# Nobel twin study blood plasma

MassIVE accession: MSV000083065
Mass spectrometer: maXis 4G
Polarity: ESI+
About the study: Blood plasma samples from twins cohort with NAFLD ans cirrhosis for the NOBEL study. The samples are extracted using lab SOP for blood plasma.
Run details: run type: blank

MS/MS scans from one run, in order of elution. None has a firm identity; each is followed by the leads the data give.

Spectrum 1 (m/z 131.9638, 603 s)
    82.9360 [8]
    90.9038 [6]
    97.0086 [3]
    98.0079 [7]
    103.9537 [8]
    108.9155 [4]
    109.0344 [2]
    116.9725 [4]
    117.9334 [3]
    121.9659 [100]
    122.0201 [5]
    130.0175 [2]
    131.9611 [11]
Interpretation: Likely inorganic or metal-containing ion. Confidence 0.80.

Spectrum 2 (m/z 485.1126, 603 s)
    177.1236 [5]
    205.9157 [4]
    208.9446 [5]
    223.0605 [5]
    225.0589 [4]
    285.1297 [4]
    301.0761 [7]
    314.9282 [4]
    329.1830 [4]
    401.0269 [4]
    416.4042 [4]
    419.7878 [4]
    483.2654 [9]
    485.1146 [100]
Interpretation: The ion is C23H21F3N2NaO3S+. Another ion of the same compound would help confirm this.

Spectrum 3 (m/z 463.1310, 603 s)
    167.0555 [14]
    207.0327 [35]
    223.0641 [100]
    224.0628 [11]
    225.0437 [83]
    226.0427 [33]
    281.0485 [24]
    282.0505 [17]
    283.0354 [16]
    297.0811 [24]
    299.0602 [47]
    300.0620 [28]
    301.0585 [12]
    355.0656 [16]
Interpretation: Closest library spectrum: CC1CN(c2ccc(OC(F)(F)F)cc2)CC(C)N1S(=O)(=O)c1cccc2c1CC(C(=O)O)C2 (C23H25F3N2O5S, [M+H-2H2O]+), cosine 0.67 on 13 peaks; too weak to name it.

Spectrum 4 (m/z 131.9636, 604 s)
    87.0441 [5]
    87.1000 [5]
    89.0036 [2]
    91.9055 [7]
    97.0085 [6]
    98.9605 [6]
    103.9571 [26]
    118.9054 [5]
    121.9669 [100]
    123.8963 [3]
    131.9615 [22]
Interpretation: Likely inorganic or metal-containing ion. Confidence 0.80.

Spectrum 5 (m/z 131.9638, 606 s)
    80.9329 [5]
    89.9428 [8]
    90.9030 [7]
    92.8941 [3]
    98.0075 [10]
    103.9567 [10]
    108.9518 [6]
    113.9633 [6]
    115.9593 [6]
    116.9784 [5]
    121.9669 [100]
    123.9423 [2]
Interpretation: Likely inorganic or metal-containing ion. Confidence 0.80.

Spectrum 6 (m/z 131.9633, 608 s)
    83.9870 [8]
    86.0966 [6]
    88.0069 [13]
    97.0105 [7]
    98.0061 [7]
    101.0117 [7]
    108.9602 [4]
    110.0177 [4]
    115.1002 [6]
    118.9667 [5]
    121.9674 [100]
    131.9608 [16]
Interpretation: Likely inorganic or metal-containing ion. A better scan would help confirm this. Confidence 0.78.

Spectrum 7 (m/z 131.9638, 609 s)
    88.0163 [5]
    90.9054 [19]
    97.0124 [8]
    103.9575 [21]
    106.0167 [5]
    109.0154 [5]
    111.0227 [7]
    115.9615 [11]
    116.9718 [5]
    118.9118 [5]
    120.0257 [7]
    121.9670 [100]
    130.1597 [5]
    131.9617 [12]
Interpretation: Likely inorganic or metal-containing ion. Confidence 0.80.

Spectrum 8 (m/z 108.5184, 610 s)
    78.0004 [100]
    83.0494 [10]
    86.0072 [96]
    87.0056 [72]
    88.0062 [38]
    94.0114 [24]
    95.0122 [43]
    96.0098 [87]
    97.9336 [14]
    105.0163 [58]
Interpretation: No confident match or formula.

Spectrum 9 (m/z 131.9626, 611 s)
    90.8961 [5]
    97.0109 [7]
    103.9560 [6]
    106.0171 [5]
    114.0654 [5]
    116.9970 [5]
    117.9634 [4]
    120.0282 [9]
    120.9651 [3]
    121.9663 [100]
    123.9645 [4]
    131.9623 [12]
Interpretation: Likely inorganic or metal-containing ion. Confidence 0.80.

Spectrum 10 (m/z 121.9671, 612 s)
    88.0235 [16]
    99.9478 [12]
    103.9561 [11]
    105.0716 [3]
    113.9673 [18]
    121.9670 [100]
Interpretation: Likely inorganic or metal-containing ion. Confidence 0.65.

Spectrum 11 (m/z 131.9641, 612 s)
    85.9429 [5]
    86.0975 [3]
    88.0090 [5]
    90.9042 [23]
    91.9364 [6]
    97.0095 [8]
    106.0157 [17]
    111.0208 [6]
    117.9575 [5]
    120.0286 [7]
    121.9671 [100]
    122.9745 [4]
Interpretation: Likely inorganic or metal-containing ion. Confidence 0.80.

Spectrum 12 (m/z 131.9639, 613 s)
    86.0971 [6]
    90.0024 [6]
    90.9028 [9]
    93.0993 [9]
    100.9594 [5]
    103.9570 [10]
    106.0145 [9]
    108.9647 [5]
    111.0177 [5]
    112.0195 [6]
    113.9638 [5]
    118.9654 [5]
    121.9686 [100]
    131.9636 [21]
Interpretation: Likely inorganic or metal-containing ion. Confidence 0.80.

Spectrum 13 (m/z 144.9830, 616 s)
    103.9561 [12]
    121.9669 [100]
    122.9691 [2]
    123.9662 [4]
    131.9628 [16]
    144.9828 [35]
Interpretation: Ion formula probably C5H2N2NaS+. This spectrum alone may not be enough to confirm it. Some main peaks are unassigned, so the spectrum may be mixed.

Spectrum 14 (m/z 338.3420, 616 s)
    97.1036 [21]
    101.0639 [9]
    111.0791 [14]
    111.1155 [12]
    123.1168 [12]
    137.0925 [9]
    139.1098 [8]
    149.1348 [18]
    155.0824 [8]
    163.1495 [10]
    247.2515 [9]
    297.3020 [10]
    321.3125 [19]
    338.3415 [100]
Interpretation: Ion formula probably C22H44NO+.

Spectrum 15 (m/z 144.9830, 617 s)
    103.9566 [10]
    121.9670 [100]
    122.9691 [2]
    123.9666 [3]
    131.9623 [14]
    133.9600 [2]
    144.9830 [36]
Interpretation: Ion formula probably C5H2N2NaS+. This spectrum alone may not be enough to confirm it. Some main peaks are unassigned, so the spectrum may be mixed.

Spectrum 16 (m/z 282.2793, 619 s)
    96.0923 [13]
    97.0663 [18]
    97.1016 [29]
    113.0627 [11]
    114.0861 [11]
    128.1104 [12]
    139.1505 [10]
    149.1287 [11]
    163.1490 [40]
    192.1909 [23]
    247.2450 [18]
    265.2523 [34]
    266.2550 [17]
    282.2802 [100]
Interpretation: The ion is C18H36NO+.

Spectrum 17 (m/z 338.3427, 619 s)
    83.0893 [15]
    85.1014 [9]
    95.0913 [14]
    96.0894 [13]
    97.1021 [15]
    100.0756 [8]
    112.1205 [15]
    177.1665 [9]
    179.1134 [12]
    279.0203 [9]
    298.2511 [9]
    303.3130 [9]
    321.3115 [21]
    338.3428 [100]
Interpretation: The ion is C22H44NO+. A better scan would help confirm this.

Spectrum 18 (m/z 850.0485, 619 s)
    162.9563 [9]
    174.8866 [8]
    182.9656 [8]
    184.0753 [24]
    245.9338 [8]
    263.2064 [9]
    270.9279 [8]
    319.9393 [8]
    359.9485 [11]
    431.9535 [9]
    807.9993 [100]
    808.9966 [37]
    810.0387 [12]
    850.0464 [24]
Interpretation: Neutral losses: C3H6 to 807.9993.

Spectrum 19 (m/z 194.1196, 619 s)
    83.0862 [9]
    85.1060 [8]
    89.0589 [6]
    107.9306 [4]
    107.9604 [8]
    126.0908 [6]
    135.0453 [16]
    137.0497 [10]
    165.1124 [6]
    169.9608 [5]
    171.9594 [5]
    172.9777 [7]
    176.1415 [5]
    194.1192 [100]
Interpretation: Neutral losses: C3H9N to 135.0453.

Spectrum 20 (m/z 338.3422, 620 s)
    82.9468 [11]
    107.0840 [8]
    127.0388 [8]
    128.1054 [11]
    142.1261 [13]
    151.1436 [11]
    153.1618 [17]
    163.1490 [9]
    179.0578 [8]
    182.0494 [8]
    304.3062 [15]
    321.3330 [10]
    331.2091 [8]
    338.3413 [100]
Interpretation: The ion is C22H44NO+. A better scan would help confirm this.

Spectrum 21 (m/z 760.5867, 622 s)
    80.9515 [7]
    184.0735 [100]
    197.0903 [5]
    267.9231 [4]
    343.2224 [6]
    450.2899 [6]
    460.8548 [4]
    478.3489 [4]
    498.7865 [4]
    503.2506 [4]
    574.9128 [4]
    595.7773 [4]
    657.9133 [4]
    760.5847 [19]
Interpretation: Likely the lipid PC 34:1 (C42H82NO8P, [M+H]+). Confidence 0.75.
Peaks: 184.0735 = C5H15NO4P+ | 343.2224 = C15H36O6P+ | 760.5847 = precursor

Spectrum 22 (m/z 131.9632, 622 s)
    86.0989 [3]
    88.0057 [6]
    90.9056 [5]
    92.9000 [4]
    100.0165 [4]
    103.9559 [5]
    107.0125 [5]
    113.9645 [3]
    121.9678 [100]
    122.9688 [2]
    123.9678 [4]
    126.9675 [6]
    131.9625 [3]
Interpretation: Likely inorganic or metal-containing ion. Confidence 0.80.

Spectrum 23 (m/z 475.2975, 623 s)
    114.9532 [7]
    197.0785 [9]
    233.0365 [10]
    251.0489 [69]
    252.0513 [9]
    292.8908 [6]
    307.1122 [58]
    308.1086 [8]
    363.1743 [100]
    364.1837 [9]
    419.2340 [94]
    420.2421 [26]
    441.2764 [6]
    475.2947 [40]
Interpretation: The ion is C28H44O4P+. A better scan would help confirm this.

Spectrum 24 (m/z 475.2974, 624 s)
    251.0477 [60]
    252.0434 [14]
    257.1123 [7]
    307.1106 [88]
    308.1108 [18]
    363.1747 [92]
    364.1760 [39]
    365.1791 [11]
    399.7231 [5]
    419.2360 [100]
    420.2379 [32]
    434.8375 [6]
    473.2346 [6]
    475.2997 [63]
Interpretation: Ion formula probably C28H44O4P+. A better scan would help confirm this. Confidence 0.84.
Peaks: 307.1106 = C16H20O4P+ | 419.2360 = C24H36O4P+ (C4H8 lost)
Chance of each structure for C28H43O4P [M+H]+: CC(C)(C)CC(C)(C)c1ccc(OP(=O)(O)Oc2ccc(C(C)(C)CC(C)(C)C)cc2)cc1 (15%) | bis(4-tert-butylphenyl) 2-ethylhexyl phosphate, CCCCC(CC)COP(=O)(Oc1ccc(C(C)(C)C)cc1)Oc1ccc(C(C)(C)C)cc1 (10%) | bis(2,4-ditert-butylphenyl) hydrogen phosphate, CC(C)(C)c1ccc(OP(=O)(O)Oc2ccc(C(C)(C)C)cc2C(C)(C)C)c(C(C)(C)C)c1 (6%) | bis(4-octylphenyl) hydrogen phosphate, CCCCCCCCc1ccc(OP(=O)(O)Oc2ccc(CCCCCCCC)cc2)cc1 (5%) | 2-hexyldecyl diphenyl phosphate, CCCCCCCCC(CCCCCC)COP(=O)(Oc1ccccc1)Oc1ccccc1 (4%) | other (60%)

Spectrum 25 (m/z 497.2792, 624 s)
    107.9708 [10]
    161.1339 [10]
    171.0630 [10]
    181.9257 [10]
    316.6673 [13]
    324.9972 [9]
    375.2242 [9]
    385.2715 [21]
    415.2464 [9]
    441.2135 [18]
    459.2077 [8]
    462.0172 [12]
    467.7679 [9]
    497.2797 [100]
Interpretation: Ion formula probably C28H43NaO4P+. Another ion of the same compound would help confirm this.

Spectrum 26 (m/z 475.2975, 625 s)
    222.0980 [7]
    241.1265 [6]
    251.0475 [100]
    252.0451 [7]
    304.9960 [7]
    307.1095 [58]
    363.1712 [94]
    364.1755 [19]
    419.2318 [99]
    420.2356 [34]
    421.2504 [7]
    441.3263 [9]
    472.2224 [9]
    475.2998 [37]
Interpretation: Tentatively bis(2,4-ditert-butylphenyl) hydrogen phosphate, CC(C)(C)c1ccc(OP(=O)(O)Oc2ccc(C(C)(C)C)cc2C(C)(C)C)c(C(C)(C)C)c1 (C28H43O4P, [M+H]+). A better scan would help confirm this. Confidence 0.53.
Peaks: 251.0475 = C12H12O4P+ | 307.1095 = C16H20O4P+ | 363.1712 = C20H28O4P+ | 421.2504 = C24H38O4P+ (C4H6 lost) | 475.2998 = precursor
Chance of each structure for C28H43O4P [M+H]+: bis(2,4-ditert-butylphenyl) hydrogen phosphate, CC(C)(C)c1ccc(OP(=O)(O)Oc2ccc(C(C)(C)C)cc2C(C)(C)C)c(C(C)(C)C)c1 (53%) | bis(3,5-ditert-butylphenyl) hydrogen phosphate, CC(C)(C)c1cc(OP(=O)(O)Oc2cc(C(C)(C)C)cc(C(C)(C)C)c2)cc(C(C)(C)C)c1 (3%) | other (44%)

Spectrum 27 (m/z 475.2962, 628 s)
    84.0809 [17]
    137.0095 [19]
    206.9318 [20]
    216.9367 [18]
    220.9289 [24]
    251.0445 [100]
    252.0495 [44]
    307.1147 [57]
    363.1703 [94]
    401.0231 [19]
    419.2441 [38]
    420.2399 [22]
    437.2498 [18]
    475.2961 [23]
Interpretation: No confident match or formula.

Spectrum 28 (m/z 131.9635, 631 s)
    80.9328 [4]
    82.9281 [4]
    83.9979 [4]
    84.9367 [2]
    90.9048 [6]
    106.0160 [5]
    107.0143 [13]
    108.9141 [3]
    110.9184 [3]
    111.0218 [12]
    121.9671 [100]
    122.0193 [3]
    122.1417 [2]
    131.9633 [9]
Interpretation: Likely inorganic or metal-containing ion. A better scan would help confirm this. Confidence 0.78.

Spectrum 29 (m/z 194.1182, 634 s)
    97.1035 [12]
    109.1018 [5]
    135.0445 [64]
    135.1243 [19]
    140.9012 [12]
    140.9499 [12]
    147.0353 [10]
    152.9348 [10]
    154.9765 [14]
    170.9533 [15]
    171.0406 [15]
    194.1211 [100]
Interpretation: Neutral losses: C3H9N to 135.0445.
